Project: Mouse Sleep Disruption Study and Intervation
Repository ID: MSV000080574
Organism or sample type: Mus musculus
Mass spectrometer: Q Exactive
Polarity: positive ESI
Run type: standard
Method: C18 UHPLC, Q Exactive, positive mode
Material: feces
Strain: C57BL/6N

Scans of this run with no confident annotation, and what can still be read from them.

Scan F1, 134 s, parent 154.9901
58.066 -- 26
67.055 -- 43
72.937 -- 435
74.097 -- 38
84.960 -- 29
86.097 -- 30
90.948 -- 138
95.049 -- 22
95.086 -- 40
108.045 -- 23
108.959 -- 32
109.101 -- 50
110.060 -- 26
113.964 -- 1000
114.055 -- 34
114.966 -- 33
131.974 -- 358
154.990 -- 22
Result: Likely inorganic or metal-containing ion. Confidence 0.80.

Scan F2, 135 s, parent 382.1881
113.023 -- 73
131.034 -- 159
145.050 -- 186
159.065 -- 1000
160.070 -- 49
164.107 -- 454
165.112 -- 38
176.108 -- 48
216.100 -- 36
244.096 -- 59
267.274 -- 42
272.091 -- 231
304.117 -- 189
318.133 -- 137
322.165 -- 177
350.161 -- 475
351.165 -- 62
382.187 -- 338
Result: Mass differences fit CH4O to 350.161. Small ions: 113.023 C5H5O3+. Ranked ion formulas (unconfirmed): C19H28NO7+ (score 0.08, explains 87%). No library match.

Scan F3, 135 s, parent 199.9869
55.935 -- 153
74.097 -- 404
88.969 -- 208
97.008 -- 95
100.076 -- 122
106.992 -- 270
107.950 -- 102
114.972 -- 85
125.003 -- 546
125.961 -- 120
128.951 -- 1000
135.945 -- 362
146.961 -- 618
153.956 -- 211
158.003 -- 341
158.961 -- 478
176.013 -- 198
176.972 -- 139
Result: Likely iron adduct ion: FeC5H8N2O3+. Confidence 0.95.

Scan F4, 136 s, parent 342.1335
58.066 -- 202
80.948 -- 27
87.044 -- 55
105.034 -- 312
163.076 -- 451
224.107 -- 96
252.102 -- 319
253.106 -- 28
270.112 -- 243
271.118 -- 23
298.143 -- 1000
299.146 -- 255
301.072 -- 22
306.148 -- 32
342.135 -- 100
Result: Ion formula probably C19H20NO5+. Confidence 0.62.
Fragment ions: m/z 342.135 C19H20NO5+ precursor | m/z 298.143 C18H20NO3+ (loss of CO2) | m/z 270.112 C16H16NO3+ (loss of C3H4O2) | m/z 252.102 C16H14NO2+ (loss of C3H6O3) | m/z 224.107 C15H14NO+ | m/z 163.076 C10H11O2+ | m/z 105.034 C7H5O+ | m/z 87.044 C4H7O2+ | m/z 58.066 C3H8N+

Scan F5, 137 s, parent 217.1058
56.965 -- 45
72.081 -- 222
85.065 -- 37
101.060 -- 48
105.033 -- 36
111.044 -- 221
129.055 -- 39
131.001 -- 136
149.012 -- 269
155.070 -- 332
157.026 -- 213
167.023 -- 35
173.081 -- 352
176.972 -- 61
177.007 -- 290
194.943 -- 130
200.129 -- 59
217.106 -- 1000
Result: The ion is C10H17O5+. A better scan would help confirm this.

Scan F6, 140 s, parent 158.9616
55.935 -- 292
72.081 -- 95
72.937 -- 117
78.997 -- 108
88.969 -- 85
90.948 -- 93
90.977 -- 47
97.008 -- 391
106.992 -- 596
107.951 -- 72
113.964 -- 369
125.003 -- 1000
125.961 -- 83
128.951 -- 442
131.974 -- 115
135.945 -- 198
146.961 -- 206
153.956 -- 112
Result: Likely inorganic or metal-containing ion. Confidence 0.80.

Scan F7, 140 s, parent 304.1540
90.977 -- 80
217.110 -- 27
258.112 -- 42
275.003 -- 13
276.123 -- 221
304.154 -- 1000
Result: Likely formula C17H21NO4 ([M+H]+, ion C17H22NO4+). A better scan would help confirm this. Confidence 0.79.
Fragment ions: m/z 304.154 C17H22NO4+ precursor | m/z 276.123 C15H18NO4+ (loss of C2H4) | m/z 258.112 C15H16NO3+ (loss of C2H6O) | m/z 217.110 C13H15NO2+•

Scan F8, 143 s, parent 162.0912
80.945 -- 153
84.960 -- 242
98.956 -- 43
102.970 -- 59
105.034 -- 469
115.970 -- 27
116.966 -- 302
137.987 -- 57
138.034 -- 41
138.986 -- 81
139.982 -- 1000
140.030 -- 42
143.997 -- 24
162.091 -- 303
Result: The ion is C10H12NO+. Some main peaks are unassigned, so the spectrum may be mixed.

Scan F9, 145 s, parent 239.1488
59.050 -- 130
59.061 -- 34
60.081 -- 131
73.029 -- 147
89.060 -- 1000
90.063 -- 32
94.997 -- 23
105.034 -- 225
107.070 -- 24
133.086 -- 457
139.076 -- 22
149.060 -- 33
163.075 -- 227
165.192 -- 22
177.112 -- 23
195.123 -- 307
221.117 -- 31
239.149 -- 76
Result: [M+H]+ of C10H22O6, probably pentaethylene glycol, OCCOCCOCCOCCOCCO. Class: Organooxygen compounds. Confidence 0.75.
Fragment ions: m/z 239.149 C10H23O6+ precursor | m/z 195.123 C8H19O5+ (loss of C2H4O) | m/z 133.086 C6H13O3+ (piece *CCOCCOCCO) | m/z 105.034 C7H5O+ | m/z 89.060 C4H9O2+ (piece *CCOCCO) | m/z 73.029 C3H5O2+ | m/z 59.050 C3H7O+
Structure candidates for C10H22O6 [M+H]+, most likely first: 0.75 pentaethylene glycol, OCCOCCOCCOCCOCCO | 0.25 other

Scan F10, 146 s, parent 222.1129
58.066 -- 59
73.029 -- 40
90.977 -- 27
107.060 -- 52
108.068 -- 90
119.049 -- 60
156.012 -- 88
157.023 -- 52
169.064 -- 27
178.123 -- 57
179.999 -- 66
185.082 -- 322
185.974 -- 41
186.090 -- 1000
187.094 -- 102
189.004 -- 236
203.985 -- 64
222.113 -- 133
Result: Ion formula probably C12H16NO3+. Confidence 0.65.
Fragment ions: m/z 222.113 C12H16NO3+ precursor | m/z 186.090 C12H12NO+ (loss of 2 H2O) | m/z 178.123 C11H16NO+ (loss of CO2) | m/z 119.049 C8H7O+ | m/z 58.066 C3H8N+

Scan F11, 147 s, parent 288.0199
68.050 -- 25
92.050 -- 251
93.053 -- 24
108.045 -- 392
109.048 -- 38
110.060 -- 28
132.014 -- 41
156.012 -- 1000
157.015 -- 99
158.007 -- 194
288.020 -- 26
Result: [M+H]+ of C10H10ClN3O3S; best candidate, uncertain: Cc1onc(NS(=O)(=O)c2ccc(N)cc2)c1Cl. Confidence 0.67.
Fragment ions: m/z 288.020 C10H11ClN3O3S+ precursor | m/z 156.012 C6H6NO2S+ | m/z 108.045 C6H6NO+ | m/z 92.050 C6H6N+
Structure candidates for C10H10ClN3O3S [M+H]+, most likely first: 0.67 Cc1onc(NS(=O)(=O)c2ccc(N)cc2)c1Cl | 0.33 other

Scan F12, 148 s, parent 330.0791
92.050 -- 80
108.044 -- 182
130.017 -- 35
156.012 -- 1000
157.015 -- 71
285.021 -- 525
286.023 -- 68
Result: Mass differences fit C2H7N to 285.021. Ranked ion formulas (unconfirmed): C17H16NO4S+ (score 0.69, explains 84%). If right, neutral C17H15NO4S, [M+H]+. Under C17H16NO4S+: peaks explained: 285.021 C15H9O4S+, 156.012 C6H6NO2S+, 108.044 C6H6NO+, 92.050 C6H6N+. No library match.

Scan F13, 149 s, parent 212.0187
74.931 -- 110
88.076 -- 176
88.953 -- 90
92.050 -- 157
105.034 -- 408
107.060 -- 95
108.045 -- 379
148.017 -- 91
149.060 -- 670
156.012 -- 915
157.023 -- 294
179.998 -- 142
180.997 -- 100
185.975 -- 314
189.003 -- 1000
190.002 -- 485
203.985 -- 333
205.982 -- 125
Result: Likely iron adduct ion: FeC8H14NS+. A better scan would help confirm this. Confidence 0.85.

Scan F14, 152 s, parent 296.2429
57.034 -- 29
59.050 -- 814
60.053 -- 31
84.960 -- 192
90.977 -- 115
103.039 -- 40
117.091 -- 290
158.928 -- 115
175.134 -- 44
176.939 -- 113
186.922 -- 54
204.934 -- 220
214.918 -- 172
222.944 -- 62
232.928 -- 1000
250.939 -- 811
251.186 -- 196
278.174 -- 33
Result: Ion formula probably C14H34NO5+. Some main peaks are unassigned, so the spectrum may be mixed.

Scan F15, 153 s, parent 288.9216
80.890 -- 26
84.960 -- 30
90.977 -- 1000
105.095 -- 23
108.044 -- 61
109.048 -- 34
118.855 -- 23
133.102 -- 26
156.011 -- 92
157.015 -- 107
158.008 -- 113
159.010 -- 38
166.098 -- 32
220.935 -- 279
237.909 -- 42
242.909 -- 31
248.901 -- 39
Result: Likely inorganic or metal-containing ion. A better scan would help confirm this. Confidence 0.76.

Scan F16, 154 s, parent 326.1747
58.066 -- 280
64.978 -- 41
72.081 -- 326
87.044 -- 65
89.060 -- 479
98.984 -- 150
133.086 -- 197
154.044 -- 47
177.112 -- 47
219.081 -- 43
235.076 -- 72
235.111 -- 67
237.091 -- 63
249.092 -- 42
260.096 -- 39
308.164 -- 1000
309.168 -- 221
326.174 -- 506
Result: Likely formula C20H23NO3 ([M+H]+, ion C20H24NO3+). Confidence 0.73.
Fragment ions: m/z 326.174 C20H24NO3+ precursor | m/z 308.164 C20H22NO2+ (loss of H2O) | m/z 249.092 C17H13O2+ (loss of C3H11NO) | m/z 237.091 C16H13O2+ (loss of C4H11NO) | m/z 235.111 C17H15O+ (loss of C3H9NO2) | m/z 87.044 C4H7O2+ | m/z 72.081 C4H10N+ | m/z 58.066 C3H8N+

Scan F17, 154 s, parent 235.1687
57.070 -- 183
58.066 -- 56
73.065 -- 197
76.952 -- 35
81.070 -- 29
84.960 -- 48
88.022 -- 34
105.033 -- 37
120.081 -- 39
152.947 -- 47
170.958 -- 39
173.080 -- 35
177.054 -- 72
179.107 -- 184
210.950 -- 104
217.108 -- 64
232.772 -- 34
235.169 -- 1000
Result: Mass differences fit C4H8 to 179.107. Small ions: 81.070 C6H9+, 58.066 C3H8N+, 57.070 C4H9+. Formula: undetermined. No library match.

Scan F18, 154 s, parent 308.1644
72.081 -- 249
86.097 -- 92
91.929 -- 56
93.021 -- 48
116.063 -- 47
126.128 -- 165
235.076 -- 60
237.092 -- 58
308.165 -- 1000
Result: The ion is C20H22NO2+. A better scan would help confirm this. Confidence 0.97.
Fragment ions: m/z 308.165 C20H22NO2+ precursor | m/z 237.092 C16H13O2+ (loss of C4H9N) | m/z 235.076 C16H11O2+ (loss of C4H11N) | m/z 126.128 C8H16N+ | m/z 116.063 C9H8+• | m/z 93.021 C5H3NO+• | m/z 86.097 C5H12N+ | m/z 72.081 C4H10N+

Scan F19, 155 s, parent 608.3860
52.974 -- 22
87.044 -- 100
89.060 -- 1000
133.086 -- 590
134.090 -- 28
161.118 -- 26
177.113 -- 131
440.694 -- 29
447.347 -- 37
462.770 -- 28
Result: [M+NH4]+ of C26H54O14; best candidate, uncertain: HO-PEG13-OH, OCCOCCOCCOCCOCCOCCOCCOCCOCCOCCOCCOCCOCCO. Confidence 0.67.
Fragment ions: m/z 177.113 C8H17O4+ | m/z 133.086 C6H13O3+ | m/z 89.060 C4H9O2+ | m/z 87.044 C4H7O2+
Structure candidates for C26H54O14 [M+NH4]+, most likely first: 0.67 HO-PEG13-OH, OCCOCCOCCOCCOCCOCCOCCOCCOCCOCCOCCOCCOCCO | 0.33 other

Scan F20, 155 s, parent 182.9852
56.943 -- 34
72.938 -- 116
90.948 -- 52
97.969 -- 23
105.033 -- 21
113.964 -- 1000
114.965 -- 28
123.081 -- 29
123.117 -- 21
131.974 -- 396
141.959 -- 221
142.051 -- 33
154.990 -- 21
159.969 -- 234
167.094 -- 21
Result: Likely inorganic or metal-containing ion. Confidence 0.80.

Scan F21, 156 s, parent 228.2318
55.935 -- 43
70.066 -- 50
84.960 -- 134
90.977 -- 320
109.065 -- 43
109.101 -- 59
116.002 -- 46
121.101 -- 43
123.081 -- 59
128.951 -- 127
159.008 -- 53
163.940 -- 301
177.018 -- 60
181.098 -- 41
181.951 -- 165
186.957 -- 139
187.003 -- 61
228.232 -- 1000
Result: Ion formula probably C14H30NO+. The call may need more than this one scan. Some main peaks are unassigned, so the spectrum may be mixed.

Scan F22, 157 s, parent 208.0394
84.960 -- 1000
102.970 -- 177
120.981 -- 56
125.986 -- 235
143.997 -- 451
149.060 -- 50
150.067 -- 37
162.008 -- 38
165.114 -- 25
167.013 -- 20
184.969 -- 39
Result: Likely calcium adduct ion: CaC7H10N3O2+. Confidence 0.80.

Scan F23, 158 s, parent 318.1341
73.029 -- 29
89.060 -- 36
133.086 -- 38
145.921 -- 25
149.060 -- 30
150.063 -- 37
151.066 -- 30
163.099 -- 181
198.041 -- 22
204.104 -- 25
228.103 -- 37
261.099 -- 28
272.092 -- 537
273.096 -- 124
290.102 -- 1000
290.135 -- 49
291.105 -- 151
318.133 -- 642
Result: Likely formula C17H19NO5 ([M+H]+, ion C17H20NO5+). Confidence 0.86.
Fragment ions: m/z 318.133 C17H20NO5+ precursor | m/z 290.102 C15H16NO5+ (loss of C2H4) | m/z 272.092 C15H14NO4+ (loss of C2H6O) | m/z 163.099 C10H13NO+•

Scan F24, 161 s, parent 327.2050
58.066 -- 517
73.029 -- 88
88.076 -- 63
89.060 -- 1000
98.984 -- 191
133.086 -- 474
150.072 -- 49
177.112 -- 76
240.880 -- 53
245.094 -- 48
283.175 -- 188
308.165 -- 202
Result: Small ions: 89.060 C4H9O2+, 88.076 C4H10NO+, 73.029 C3H5O2+, 58.066 C3H8N+. Formula: undetermined. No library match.

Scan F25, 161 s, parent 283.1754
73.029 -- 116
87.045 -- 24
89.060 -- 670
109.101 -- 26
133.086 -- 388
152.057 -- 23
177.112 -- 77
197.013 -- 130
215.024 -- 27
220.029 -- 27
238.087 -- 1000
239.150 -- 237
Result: The ion is C12H27O7+. Class: Organooxygen compounds. A better scan would help confirm this. Confidence 0.91.
Fragment ions: m/z 239.150 C10H23O6+ (loss of C2H4O) | m/z 177.112 C8H17O4+ | m/z 133.086 C6H13O3+ | m/z 89.060 C4H9O2+ | m/z 73.029 C3H5O2+
